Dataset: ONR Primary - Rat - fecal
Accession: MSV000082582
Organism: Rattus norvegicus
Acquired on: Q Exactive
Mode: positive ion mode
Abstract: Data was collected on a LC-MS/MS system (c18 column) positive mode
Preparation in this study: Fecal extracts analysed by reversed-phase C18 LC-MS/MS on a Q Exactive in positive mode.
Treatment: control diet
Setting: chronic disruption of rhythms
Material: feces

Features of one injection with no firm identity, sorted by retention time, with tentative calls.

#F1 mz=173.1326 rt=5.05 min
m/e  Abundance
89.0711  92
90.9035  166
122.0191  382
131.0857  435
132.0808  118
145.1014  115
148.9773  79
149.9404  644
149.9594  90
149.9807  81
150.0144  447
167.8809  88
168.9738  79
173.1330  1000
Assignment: The ion is C13H17+. A better scan would help confirm this.

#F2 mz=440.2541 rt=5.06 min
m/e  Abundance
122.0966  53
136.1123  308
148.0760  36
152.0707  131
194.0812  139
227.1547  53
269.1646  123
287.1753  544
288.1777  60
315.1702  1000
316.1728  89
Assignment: Formula candidates: C25H34N3O4+ (score 0.89, explains 84%). The first would be C25H33N3O4 as [M+H]+. If C25H34N3O4+: assigned ions: 315.1702 C18H23N2O3+, 287.1753 C17H23N2O2+, 269.1646 C17H21N2O+, 227.1547 C15H19N2+, 194.0812 C10H12NO3+, 152.0707 C8H10NO2+, 136.1123 C9H14N+, 122.0966 C8H12N+. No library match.

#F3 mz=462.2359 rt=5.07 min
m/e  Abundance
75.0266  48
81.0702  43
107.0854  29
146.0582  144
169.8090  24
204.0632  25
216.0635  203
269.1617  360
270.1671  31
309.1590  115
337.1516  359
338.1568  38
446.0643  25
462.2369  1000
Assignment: Fragments with one fitting formula: 107.0854 C8H11+, 81.0702 C6H9+. Formula: undetermined. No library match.
